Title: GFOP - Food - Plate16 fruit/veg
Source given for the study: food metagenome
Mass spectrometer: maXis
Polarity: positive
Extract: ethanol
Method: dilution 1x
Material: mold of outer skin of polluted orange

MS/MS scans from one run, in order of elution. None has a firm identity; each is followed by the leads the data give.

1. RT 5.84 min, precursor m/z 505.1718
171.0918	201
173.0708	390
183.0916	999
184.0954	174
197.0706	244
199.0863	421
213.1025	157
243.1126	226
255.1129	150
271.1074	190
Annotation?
C26H25N4O7+; most likely C26H24N4O7 as [M+H]+. No structure assigned. Class: Carboxylic acids and derivatives. Confidence 0.76.
Possible structures for C26H24N4O7 [M+H]+ (probability): Tryptoquialanine B, CC(=O)OC(C)c1nc2ccccc2c(=O)n1C1CC2(OC1=O)c1ccccc1N1C(=O)C(C)N(O)C12 23%; not listed 77%
Annotated peaks: 271.1074 C15H15N2O3+; 255.1129 C15H15N2O2+; 243.1126 C14H15N2O2+; 213.1025 C13H13N2O+; 199.0863 C12H11N2O+; 197.0706 C12H9N2O+; 183.0916 C12H11N2+; 173.0708 C10H9N2O+; 171.0918 C11H11N2+

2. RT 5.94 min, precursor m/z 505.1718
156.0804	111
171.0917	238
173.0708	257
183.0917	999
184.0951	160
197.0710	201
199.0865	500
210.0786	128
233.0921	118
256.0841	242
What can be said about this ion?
C26H25N4O7+; most likely C26H24N4O7 as [M+H]+. No structure assigned. Class: Carboxylic acids and derivatives. Confidence 0.88.
Possible structures for C26H24N4O7 [M+H]+ (probability): Tryptoquialanine B, CC(=O)OC(C)c1nc2ccccc2c(=O)n1C1CC2(OC1=O)c1ccccc1N1C(=O)C(C)N(O)C12 15%; CC(=O)ON1C(C)C(=O)N2c3ccccc3C3(CC(n4c(C(C)O)nc5ccccc5c4=O)C(=O)O3)C21 (in silico) 4%; not listed 81%
Annotated peaks: 256.0841 C14H12N2O3+•; 233.0921 C12H13N2O3+; 210.0786 C13H10N2O+•; 199.0865 C12H11N2O+; 197.0710 C12H9N2O+; 183.0917 C12H11N2+; 173.0708 C10H9N2O+; 171.0917 C11H11N2+; 156.0804 C11H10N+

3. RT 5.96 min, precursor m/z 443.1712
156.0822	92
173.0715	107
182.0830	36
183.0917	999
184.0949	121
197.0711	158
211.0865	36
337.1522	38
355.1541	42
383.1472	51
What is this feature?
C25H23N4O4+; most likely C25H22N4O4 as [M+H]+. No structure assigned. Confidence 0.70.
Annotated peaks: 197.0711 C12H9N2O+; 183.0917 C12H11N2+; 173.0715 C10H9N2O+

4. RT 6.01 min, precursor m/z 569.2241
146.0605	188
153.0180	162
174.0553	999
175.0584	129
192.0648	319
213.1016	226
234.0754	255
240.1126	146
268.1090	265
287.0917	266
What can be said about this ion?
Tentative formulas, best first: C28H33N4O9+ (91% of fragment height). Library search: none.

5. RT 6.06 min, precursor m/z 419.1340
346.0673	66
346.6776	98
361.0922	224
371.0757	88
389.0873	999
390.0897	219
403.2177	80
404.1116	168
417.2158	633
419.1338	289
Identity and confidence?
Tentatively COc1ccc(-c2oc3c(OC)c(OC)c(OC)c(O)c3c(=O)c2OC)cc1OC or a related isomer (C21H22O9, [M+H]+). Class: Flavonoids. Confidence 0.55.
Possible structures for C21H22O9 [M+H]+ (probability): COc1ccc(-c2oc3c(OC)c(OC)c(OC)c(O)c3c(=O)c2OC)cc1OC 17%; Natsudaidain, COc1ccc(-c2oc3c(OC)c(OC)c(OC)c(OC)c3c(=O)c2O)cc1OC 5%; not listed 78%
Annotated peaks: 419.1338 C21H23O9+ precursor; 404.1116 C20H20O9+•; 389.0873 C19H17O9+ loss of C2H6; 371.0757 C19H15O8+ loss of C2H8O; 361.0922 C18H17O8+ loss of C3H6O

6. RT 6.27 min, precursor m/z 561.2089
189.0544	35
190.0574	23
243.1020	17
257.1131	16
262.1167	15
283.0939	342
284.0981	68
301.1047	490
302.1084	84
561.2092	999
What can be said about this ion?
C30H34NaO9+; most likely C30H34O9 as [M+Na]+. No structure assigned. Confidence 0.83.
Possible structures for C30H34O9 [M+Na]+ (probability): COc1ccc2c(c1CC(O)C(C)(C)O)OC1(C=C2)OC(Cc2c(OC)ccc3ccc(=O)oc23)C(C)(C)O1 22%; COc1ccc2ccc(=O)oc2c1CC(OC(Cc1c(OC)ccc2ccc(=O)oc12)C(C)(C)O)C(C)(C)O (in silico) 7%; C=C(C(=O)OC1CC(=O)C(C2OC(=O)C(=C)C2CCC(C)=O)=C1C)C(C=C1C(=O)C=CC1(C)O)CCC(C)=O 6%; not listed 65%
Annotated peaks: 561.2092 C30H34NaO9+ precursor; 301.1047 C15H18NaO5+; 283.0939 C15H16NaO4+; 189.0544 C11H9O3+

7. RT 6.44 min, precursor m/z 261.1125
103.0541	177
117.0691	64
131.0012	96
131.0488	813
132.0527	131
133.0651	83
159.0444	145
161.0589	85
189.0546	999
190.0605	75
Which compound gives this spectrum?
Tentatively Isomeranzin, COc1ccc2ccc(=O)oc2c1CC(=O)C(C)C or a related isomer (C15H16O4, [M+H]+). Class: Coumarins and derivatives. Confidence 0.56.
Possible structures (probability): Meranzin, COc1ccc2ccc(=O)oc2c1CC(O)C(C)(C)O as [M+H-H2O]+ 13%; Isomeranzin, COc1ccc2ccc(=O)oc2c1CC(=O)C(C)C as [M+H]+ 9%; Meranzin, COc1ccc2ccc(=O)oc2c1CC1OC1(C)C as [M+H]+ 8%; not listed 70%
Annotated peaks: 189.0546 C11H9O3+ loss of C4H8O; 161.0589 C10H9O2+ loss of C5H8O2; 159.0444 C10H7O2+ loss of C5H10O2; 133.0651 C9H9O+ loss of C6H8O3; 131.0488 C9H7O+ loss of C6H10O3; 117.0691 C9H9+ loss of C6H8O4; 103.0541 C8H7+ loss of C7H10O4

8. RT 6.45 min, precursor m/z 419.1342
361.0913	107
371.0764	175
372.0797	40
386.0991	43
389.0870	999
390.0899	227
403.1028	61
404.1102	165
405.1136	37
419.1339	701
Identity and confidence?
Tentatively 7-Hydroxy-3,3',4',5,6,8-hexamethoxyflavone, COc1ccc(-c2oc3c(OC)c(O)c(OC)c(OC)c3c(=O)c2OC)cc1OC or a related isomer (C21H22O9, [M+H]+). Class: Flavonoids. Confidence 0.53.
Possible structures for C21H22O9 [M+H]+ (probability): COc1ccc(-c2oc3c(OC)c(OC)c(OC)c(O)c3c(=O)c2OC)cc1OC 30%; Natsudaidain, COc1ccc(-c2oc3c(OC)c(OC)c(OC)c(OC)c3c(=O)c2O)cc1OC 7%; 7-Hydroxy-3,3',4',5,6,8-hexamethoxyflavone, COc1ccc(-c2oc3c(OC)c(O)c(OC)c(OC)c3c(=O)c2OC)cc1OC 5%; Gardenin A, COc1cc(-c2cc(=O)c3c(O)c(OC)c(OC)c(OC)c3o2)cc(OC)c1OC 3%; not listed 55%
Annotated peaks: 419.1339 C21H23O9+ precursor; 404.1102 C20H20O9+•; 403.1028 C20H19O9+ loss of CH4; 389.0870 C19H17O9+ loss of C2H6; 371.0764 C19H15O8+ loss of C2H8O; 361.0913 C18H17O8+ loss of C3H6O

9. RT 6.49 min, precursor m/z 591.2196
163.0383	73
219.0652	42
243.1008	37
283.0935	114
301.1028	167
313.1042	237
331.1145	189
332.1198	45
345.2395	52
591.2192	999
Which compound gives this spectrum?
C31H36NaO10+; most likely C31H36O10 as [M+Na]+. No structure assigned. Confidence 0.84.
Annotated peaks: 591.2192 C31H36NaO10+ precursor; 331.1145 C16H20NaO6+; 313.1042 C16H18NaO5+; 283.0935 C15H16NaO4+; 243.1008 C15H15O3+; 219.0652 C12H11O4+; 163.0383 C9H7O3+

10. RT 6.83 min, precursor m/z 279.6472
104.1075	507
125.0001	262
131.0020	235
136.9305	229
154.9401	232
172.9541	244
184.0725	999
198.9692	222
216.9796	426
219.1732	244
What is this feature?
No formula scored well. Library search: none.

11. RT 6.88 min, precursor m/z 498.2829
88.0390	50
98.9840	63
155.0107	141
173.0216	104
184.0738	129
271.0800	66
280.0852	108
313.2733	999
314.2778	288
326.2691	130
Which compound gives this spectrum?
Probably LPS 16:0, C22H44NO9P, as [M+H]+. Confidence 0.75.
Annotated peaks: 326.2691 C19H36NO3+ loss of C3H9O6P; 313.2733 C19H37O3+ loss of C3H8NO6P; 184.0738 C5H15NO4P+; 173.0216 C3H10O6P+; 155.0107 C3H8O5P+; 98.9840 H4O4P+; 88.0390 C3H6NO2+

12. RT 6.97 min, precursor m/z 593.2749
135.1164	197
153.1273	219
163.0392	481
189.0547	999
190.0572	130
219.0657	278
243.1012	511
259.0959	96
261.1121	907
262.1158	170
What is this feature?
Tentative composition C34H41O9+. Confidence 0.66.
Annotated peaks: 261.1121 C15H17O4+; 259.0959 C15H15O4+; 243.1012 C15H15O3+; 219.0657 C12H11O4+; 189.0547 C11H9O3+; 163.0392 C9H7O3+; 153.1273 C10H17O+; 135.1164 C10H15+

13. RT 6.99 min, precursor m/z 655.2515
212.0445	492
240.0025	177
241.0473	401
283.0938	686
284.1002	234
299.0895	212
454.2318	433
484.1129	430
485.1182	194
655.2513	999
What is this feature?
C36H40NaO10+; most likely C36H40O10 as [M+Na]+. No structure assigned. Confidence 0.76.
Possible structures for C36H40O10 [M+Na]+ (probability): COc1ccc2ccc(=O)oc2c1CC1OC2(C=Cc3c(cc4occc4c3OCC=C(C)CCC(O)C(C)(C)O)O2)OC1(C)C (in silico) 15%; not listed 85%
Annotated peaks: 655.2513 C36H40NaO10+ precursor; 484.1129 C26H21NaO8+•; 299.0895 C15H16NaO5+; 283.0938 C15H16NaO4+; 241.0473 C12H10NaO4+; 212.0445 C11H9NaO3+•

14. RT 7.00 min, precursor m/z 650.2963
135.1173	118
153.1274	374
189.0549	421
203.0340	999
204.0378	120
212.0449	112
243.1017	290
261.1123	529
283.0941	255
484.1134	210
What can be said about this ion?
C36H44NO10+; most likely C36H40O10 as [M+NH4]+. No structure assigned. Confidence 0.76.
Annotated peaks: 261.1123 C15H17O4+; 243.1017 C15H15O3+; 203.0340 C11H7O4+; 189.0549 C11H9O3+; 153.1274 C10H17O+; 135.1173 C10H15+

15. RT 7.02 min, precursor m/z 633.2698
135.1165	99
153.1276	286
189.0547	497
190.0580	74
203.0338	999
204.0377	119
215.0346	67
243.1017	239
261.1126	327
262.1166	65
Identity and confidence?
Tentative composition C36H41O10+. Confidence 0.61.
Possible structures for C36H40O10 [M+H]+ (probability): COc1ccc2ccc(=O)oc2c1CC(O)C(C)(C)OC(CCC(C)=CCOc1c2ccoc2cc2oc(=O)ccc12)C(C)(C)O (in silico) 13%; not listed 87%
Annotated peaks: 261.1126 C15H17O4+; 243.1017 C15H15O3+; 215.0346 C12H7O4+; 203.0338 C11H7O4+; 189.0547 C11H9O3+; 153.1276 C10H17O+; 135.1165 C10H15+

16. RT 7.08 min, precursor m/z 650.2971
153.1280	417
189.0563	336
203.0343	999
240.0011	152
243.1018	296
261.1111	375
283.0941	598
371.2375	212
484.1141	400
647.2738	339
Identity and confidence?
Tentative composition C36H44NO10+.

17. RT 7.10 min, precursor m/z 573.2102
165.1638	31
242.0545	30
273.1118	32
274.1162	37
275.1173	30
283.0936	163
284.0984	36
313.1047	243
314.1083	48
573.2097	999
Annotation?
Tentative composition C31H34NaO9+. Another ion of the same compound would help confirm this. Confidence 0.75.
Annotated peaks: 573.2097 C31H34NaO9+ precursor; 313.1047 C16H18NaO5+; 283.0936 C15H16NaO4+; 273.1118 C16H17O4+; 242.0545 C12H11NaO4+•; 165.1638 C12H21+

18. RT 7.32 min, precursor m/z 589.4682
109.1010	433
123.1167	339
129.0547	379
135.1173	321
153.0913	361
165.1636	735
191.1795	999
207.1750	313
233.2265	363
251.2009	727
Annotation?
By mass alone: 165.1636 C12H21+, 153.0913 C9H13O2+, 135.1173 C10H15+, 129.0547 C6H9O3+, 123.1167 C9H15+, 109.1010 C8H13+. No formula scored well. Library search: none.

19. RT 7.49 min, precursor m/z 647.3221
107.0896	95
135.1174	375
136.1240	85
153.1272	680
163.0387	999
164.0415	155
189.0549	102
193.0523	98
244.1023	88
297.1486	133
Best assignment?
Tentative composition C38H47O9+. Confidence 0.82.
Annotated peaks: 297.1486 C19H21O3+; 189.0549 C11H9O3+; 163.0387 C9H7O3+; 153.1272 C10H17O+; 135.1174 C10H15+

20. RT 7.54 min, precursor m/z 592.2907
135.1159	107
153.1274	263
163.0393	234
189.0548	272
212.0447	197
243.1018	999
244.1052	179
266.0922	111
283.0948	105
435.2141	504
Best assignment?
C34H42NO8+; most likely C34H38O8 as [M+NH4]+. No structure assigned. Another ion of the same compound would help confirm this. Confidence 0.90.
Annotated peaks: 243.1018 C15H15O3+; 189.0548 C11H9O3+; 163.0393 C9H7O3+; 153.1274 C10H17O+; 135.1159 C10H15+

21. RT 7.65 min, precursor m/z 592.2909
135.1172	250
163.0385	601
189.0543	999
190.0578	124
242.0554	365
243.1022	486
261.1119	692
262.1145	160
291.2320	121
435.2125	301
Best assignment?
By mass alone: 135.1172 C10H15+. No formula scored well. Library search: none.

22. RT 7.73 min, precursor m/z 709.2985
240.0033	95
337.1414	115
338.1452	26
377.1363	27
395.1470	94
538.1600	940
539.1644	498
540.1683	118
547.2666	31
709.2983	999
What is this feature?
C40H46NaO10+; most likely C40H46O10 as [M+Na]+. No structure assigned. Confidence 0.76.
Possible structures for C40H46O10 [M+Na]+ (probability): CC(=CCOc1c2c(cc3occc13)OC1(C=C2)OC(CCC(C)=CCOc2ccc3ccc(=O)oc3c2)C(C)(C)O1)CCC(O)C(C)(C)O (in silico) 11%; not listed 89%
Annotated peaks: 709.2983 C40H46NaO10+ precursor; 538.1600 C30H27NaO8+•; 395.1470 C21H24NaO6+; 337.1414 C19H22NaO4+

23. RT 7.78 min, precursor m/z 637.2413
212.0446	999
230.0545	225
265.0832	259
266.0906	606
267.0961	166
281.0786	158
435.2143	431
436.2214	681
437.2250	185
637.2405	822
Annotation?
Tentative composition C36H38NaO9+. Confidence 0.69.
Annotated peaks: 637.2405 C36H38NaO9+ precursor; 435.2143 C25H32NaO5+; 281.0786 C15H14NaO4+; 266.0906 C15H15NaO3+•; 265.0832 C15H14NaO3+; 230.0545 C11H11NaO4+•; 212.0446 C11H9NaO3+•

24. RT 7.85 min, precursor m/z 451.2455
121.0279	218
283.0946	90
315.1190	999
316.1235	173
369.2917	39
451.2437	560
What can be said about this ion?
Tentative composition C26H36NaO5+.

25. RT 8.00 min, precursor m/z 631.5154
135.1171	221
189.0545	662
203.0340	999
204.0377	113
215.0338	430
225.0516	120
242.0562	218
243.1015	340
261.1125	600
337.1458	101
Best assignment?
By mass alone: 135.1171 C10H15+. No formula scored well. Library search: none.

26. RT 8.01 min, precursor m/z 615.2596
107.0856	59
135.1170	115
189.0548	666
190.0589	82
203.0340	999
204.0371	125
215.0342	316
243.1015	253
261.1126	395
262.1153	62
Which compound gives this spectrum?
Tentative composition C36H39O9+. Another ion of the same compound would help confirm this. Confidence 0.59.
Annotated peaks: 261.1126 C15H17O4+; 243.1015 C15H15O3+; 215.0342 C12H7O4+; 203.0340 C11H7O4+; 189.0548 C11H9O3+; 135.1170 C10H15+; 107.0856 C8H11+

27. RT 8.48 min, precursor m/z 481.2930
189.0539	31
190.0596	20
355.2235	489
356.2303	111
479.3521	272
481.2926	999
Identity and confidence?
C28H42NaO5+; most likely C28H42O5 as [M+Na]+. No structure assigned. A better scan would help confirm this. Confidence 0.74.
Possible structures for C28H42O5 [M+Na]+ (probability): Chaxine B, CC(C)C(C)C=CC(C)C1CCC2C(=CC(=O)OC3(C)CCC(O)CC3=O)C(=O)CCC21C 29%; not listed 71%
Annotated peaks: 481.2926 C28H42NaO5+ precursor; 355.2235 C21H32NaO3+ loss of C7H10O2; 189.0539 C11H9O3+

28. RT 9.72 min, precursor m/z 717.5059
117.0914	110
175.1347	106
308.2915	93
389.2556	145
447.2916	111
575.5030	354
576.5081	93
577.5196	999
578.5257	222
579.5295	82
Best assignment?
By mass alone: 117.0914 C6H13O2+. No formula scored well. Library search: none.

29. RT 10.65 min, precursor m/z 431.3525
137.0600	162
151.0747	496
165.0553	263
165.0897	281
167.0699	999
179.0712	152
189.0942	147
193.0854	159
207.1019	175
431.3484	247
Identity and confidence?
C28H47O3+; most likely C28H46O3 as [M+H]+. No structure assigned. Confidence 0.71.
Possible structures for C28H46O3 [M+H]+ (probability): CC1=C(C)C2=C(CCC(C)(CCCC(C)CCCC(C)CCCC(C)C)O2)C(=O)C1=O 11%; CC(=CCC1=C(O)C(C)=C(C)C(=O)C1=O)CCCC(C)CCCC(C)CCCC(C)C 6%; Cc1c(O)cc2c(c1C)OC(C)(CCCC(C)CCCC(C)CCCC(C)C)CC2=O 5%; Cc1c(O)cc2c(c1C=O)OC(C)(CCCC(C)CCCC(C)CCCC(C)C)CC2 3%; not listed 75%
Annotated peaks: 431.3484 C28H47O3+ precursor; 207.1019 C12H15O3+; 193.0854 C11H13O3+; 179.0712 C10H11O3+; 167.0699 C9H11O3+; 165.0553 C9H9O3+; 151.0747 C9H11O2+; 137.0600 C8H9O2+

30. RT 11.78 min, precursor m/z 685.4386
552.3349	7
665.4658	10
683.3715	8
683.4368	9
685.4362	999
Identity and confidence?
Tentative composition C42H63NaO4P+. Another ion of the same compound would help confirm this.

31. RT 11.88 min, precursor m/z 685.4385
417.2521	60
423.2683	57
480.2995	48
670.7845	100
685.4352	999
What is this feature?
Tentative composition C42H63NaO4P+. Another ion of the same compound would help confirm this.

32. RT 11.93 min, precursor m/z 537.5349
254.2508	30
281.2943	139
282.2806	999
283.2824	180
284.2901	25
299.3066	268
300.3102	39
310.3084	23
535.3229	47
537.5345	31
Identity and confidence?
Composition C34H69N2O2+; not identified further.
